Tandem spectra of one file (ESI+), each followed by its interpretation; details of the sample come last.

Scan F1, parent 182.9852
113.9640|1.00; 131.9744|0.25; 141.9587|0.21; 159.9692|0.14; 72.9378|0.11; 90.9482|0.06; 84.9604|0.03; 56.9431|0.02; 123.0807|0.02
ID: Reads as inorganic or metal-containing ion. Retention time: 143 s.

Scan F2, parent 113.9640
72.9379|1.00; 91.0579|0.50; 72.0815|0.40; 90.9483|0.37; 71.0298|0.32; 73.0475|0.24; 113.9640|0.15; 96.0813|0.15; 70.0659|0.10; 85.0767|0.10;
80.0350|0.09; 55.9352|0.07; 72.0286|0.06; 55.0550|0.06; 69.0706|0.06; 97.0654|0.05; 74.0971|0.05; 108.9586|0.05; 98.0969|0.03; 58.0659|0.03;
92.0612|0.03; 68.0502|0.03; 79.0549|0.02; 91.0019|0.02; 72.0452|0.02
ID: Probably not a sample metabolite as such: iron adduct ion, FeC2H4NO+. Retention time: 144 s.

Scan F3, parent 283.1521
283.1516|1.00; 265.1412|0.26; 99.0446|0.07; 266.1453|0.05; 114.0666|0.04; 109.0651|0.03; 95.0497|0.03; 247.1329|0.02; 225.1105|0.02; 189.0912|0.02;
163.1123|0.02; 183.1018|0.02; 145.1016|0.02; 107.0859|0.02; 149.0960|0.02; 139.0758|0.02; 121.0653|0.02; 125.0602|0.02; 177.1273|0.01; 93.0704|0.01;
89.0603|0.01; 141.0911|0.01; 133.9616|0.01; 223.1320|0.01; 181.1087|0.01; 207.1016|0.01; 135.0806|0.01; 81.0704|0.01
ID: Mass differences fit H2O to 265.1412. Likely formula C13H24O5 ([M+Na]+, ion C13H24NaO5+). A better scan would help confirm this. Retention time: 147 s.

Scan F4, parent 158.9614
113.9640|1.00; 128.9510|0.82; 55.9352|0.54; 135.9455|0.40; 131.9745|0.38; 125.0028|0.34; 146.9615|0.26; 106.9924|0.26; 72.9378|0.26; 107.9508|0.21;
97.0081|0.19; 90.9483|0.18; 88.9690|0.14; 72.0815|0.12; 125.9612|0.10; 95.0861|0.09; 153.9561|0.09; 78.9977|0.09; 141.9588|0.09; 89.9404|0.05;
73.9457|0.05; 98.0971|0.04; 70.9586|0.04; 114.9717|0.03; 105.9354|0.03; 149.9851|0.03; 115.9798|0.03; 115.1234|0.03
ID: Reads as inorganic or metal-containing ion. Retention time: 148 s.

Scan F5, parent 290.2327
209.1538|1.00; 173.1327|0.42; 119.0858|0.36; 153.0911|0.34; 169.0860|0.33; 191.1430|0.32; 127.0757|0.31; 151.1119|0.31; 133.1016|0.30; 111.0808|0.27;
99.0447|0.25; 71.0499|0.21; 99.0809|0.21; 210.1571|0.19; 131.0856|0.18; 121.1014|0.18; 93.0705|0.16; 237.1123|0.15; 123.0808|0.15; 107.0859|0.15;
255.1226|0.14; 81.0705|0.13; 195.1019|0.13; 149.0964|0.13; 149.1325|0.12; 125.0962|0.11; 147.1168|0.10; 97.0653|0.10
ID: Tentative composition C15H32NO4+. Retention time: 150 s.

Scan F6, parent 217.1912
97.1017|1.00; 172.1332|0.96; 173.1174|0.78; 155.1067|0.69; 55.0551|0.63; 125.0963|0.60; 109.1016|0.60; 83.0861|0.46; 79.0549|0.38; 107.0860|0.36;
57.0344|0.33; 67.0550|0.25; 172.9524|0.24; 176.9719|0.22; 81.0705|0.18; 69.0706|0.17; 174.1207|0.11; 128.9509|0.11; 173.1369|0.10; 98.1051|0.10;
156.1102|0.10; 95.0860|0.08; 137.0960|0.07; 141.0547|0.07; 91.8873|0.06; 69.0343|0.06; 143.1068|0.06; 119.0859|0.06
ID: Mass differences fit C2H7N to 172.1332. Tentative composition C11H25N2O2+. Another ion of the same compound would help confirm this. Retention time: 151 s.

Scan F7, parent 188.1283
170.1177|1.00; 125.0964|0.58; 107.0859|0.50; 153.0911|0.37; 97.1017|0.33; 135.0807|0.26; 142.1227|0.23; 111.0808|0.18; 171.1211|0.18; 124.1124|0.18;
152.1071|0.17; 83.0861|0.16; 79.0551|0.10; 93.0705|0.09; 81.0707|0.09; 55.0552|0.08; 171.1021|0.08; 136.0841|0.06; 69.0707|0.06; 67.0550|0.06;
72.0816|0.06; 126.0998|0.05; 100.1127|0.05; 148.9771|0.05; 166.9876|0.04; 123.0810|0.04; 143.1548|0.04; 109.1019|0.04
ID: Mass differences fit H2O to 170.1177, H2O + NH3 to 153.0911, CH2O2 to 142.1227, CH2O2 + H2O to 124.1124. Tentatively 9-amino-9-oxononanoic acid, NC(=O)CCCCCCCC(=O)O (C9H17NO3, [M+H]+). Class: Fatty Acyls. Retention time: 152 s.
Structure candidates for C9H17NO3 [M+H]+, most likely first: 9-amino-9-oxononanoic acid, NC(=O)CCCCCCCC(=O)O: 51%; 8-amino-7-oxononanoic acid, CC(N)C(=O)CCCCCC(=O)O: 7%; 8-amino-2-methyl-8-oxooctanoic acid, CC(CCCCCC(N)=O)C(=O)O: 5%; not listed: 37%

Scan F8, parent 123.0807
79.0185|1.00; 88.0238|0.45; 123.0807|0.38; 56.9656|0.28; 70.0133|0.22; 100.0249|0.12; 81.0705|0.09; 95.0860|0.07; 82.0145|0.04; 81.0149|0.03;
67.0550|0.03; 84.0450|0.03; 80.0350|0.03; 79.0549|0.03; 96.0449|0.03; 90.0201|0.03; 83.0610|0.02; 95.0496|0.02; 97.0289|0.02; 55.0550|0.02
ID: Likely formula C8H10O ([M+H]+, ion C8H11O+). Retention time: 157 s.

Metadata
Organism or sample type: Homo sapiens
Instrument: Q Exactive
Study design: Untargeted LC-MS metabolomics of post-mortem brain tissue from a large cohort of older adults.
Sample: material: brain tissue
Project: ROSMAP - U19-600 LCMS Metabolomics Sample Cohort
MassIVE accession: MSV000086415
